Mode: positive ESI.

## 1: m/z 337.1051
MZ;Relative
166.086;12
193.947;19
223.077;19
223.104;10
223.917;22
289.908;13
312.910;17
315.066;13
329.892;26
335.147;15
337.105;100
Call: Ion formula probably C18H18NaO5+. Another ion of the same compound would help confirm this. Much of the strong signal is not assigned to this ion. Retention 2.0 min.

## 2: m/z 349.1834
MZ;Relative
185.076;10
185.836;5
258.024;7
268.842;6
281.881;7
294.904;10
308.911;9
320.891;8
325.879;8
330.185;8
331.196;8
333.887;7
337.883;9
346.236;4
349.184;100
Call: Ion formula probably C14H30NaO8+. Another ion of the same compound would help confirm this. Retention 2.3 min.

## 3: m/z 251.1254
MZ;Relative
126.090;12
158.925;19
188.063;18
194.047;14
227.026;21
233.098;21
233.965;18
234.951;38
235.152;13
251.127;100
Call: Ion formula probably C12H20NaO4+. A better scan would help confirm this. Much of the strong signal is not assigned to this ion. Retention 2.4 min.

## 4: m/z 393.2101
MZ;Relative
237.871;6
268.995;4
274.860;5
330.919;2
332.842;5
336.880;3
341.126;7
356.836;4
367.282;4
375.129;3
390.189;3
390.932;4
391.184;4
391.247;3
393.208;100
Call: Ion formula probably C16H34NaO9+. Another ion of the same compound would help confirm this. Retention 2.5 min.

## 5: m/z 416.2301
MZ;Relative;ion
101.109;8;
114.056;23;C5H8NO2+
128.103;12;
133.087;15;C6H13O3+
158.810;6;
176.092;15;C7H14NO4+
177.111;19;C8H17O4+
202.106;31;C9H16NO4+
204.063;10;
216.095;8;
216.123;60;C10H18NO4+
217.124;38;C14H17O2+ (loss of C6H17NO6)
225.000;3;
233.067;17;C9H13O7+ (loss of C11H21NO)
242.138;24;C12H20NO4+ (loss of C8H14O4)
253.990;6;
255.153;11;
268.078;11;
271.093;11;
281.133;18;
301.299;9;
321.204;11;C19H29O4+ (loss of CH5NO4)
340.873;16;
340.990;16;
368.983;27;
371.175;14;C18H27O8+ (loss of C2H7N)
371.225;12;
373.011;16;
379.206;8;
380.102;6;
386.884;11;
388.849;15;
414.177;19;
416.228;100;C20H34NO8+ (precursor)
Call: Ion C20H34NO8+, likely [M+H]+ of C20H33NO8; structure open. A better scan would help confirm this. Confidence 0.90. Retention 2.6 min.
Possible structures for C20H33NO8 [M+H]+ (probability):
- COC(=O)CCC(=O)OCCN1C(C)(C)CC(OC(=O)CCC(=O)O)CC1(C)C (in silico): 16%
- none of these: 84%

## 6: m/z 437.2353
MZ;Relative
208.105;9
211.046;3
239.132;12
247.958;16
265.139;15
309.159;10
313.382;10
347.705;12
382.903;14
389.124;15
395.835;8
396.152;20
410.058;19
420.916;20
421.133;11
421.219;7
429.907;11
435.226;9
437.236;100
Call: Ion formula probably C18H38NaO10+. Another ion of the same compound would help confirm this. Much of the strong signal is not assigned to this ion. Retention 2.6 min.

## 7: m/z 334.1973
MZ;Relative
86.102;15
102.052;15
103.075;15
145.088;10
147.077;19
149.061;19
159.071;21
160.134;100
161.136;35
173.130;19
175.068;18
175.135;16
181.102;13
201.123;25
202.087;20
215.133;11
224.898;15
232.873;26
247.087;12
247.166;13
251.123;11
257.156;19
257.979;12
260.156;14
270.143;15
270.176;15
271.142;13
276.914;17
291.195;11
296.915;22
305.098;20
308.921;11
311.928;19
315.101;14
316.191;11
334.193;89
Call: The ion is C14H28N3O6+. A better scan would help confirm this. Retention 2.6 min.

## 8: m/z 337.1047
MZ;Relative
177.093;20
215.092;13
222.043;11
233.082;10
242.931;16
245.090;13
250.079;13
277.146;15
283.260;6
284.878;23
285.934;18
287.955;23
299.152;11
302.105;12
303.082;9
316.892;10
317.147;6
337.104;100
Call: Ion formula probably C18H18NaO5+. Another ion of the same compound would help confirm this. Retention 2.7 min.

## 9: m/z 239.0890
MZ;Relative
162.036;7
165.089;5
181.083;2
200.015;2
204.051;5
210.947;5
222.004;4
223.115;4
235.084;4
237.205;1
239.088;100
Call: Ion formula probably C10H16NaO5+. Another ion of the same compound would help confirm this. Retention 2.7 min.

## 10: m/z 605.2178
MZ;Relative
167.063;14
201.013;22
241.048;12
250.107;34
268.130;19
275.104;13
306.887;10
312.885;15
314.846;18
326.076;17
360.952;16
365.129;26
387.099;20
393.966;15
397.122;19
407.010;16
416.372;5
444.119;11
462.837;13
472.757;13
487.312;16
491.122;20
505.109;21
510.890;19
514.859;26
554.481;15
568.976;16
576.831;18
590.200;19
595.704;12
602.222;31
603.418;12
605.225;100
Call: Ion formula probably C28H38NaO13+. A better scan would help confirm this. Much of the strong signal is not assigned to this ion. Retention 2.7 min.

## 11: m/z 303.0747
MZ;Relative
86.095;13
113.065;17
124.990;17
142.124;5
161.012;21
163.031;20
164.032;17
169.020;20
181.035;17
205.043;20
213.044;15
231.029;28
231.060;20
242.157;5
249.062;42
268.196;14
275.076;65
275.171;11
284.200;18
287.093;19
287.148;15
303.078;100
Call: Low-mass fragments fit 86.095 C5H12N+. Often a marker: 86.095 (leucine or isoleucine immonium); isomers are possible. Retention 2.9 min.

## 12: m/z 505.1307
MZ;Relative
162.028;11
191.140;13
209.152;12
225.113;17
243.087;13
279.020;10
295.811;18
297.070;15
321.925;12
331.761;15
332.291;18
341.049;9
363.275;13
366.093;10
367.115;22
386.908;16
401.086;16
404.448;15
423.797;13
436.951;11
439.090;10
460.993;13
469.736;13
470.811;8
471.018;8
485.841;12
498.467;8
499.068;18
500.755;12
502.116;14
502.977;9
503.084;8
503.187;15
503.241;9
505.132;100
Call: Ion formula probably C22H26NaO12+. Another ion of the same compound would help confirm this. Much of the strong signal is not assigned to this ion. Retention 2.9 min.

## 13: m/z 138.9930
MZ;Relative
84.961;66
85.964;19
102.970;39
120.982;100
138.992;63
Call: Reads as calcium adduct ion (CaCH7O5+). Confidence 0.79. Retention 2.9 min.

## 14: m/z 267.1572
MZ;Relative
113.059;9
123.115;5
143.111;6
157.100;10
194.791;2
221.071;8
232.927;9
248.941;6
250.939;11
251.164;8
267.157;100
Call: Ion formula probably C15H23O4+. A better scan would help confirm this. Retention 3.0 min.

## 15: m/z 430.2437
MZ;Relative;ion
95.082;9;
115.040;9;C5H7O3+
123.118;21;C9H15+
159.064;17;C7H11O4+
176.093;6;C7H14NO4+
205.014;5;
213.035;2;
216.089;6;C9H14NO5+
216.123;85;C10H18NO4+
216.778;3;
217.128;8;
220.130;3;
229.077;2;
230.070;8;
239.089;10;C12H15O5+ (loss of C9H21NO3)
269.139;8;C14H21O5+ (loss of C7H15NO3)
298.207;6;
333.079;8;
334.855;8;
352.890;6;
371.110;8;
371.223;9;
386.876;6;
393.287;5;
395.245;9;
399.353;7;
408.772;6;
420.879;4;
428.236;8;
430.244;100;C21H36NO8+ (precursor)
Call: Tentatively COC(=O)CCC(=O)OCCN1C(C)(C)CC(OC(=O)CCC(=O)OC)CC1(C)C (C21H35NO8, [M+H]+). A better scan would help confirm this. Confidence 0.61. Retention 3.0 min.
Possible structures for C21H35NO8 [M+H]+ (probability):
- COC(=O)CCC(=O)OCCN1C(C)(C)CC(OC(=O)CCC(=O)OC)CC1(C)C: 61%
- none of these: 39%

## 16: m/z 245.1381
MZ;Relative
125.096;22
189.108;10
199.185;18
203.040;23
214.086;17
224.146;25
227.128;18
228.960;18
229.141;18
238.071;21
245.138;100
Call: The ion is C12H21O5+. A better scan would help confirm this. Retention 3.0 min.

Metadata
Species: Homo sapiens
Mass spectrometer: maXis
Study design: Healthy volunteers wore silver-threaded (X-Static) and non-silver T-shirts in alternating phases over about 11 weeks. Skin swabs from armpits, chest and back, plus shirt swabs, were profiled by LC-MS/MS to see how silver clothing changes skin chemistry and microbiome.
This injection: method: reverse phase C18, positive ESI, Maxis Impact II; clinical group: healthy; material: skin swab, upper back; time: Week 6
Data set: Lululemon clothes study
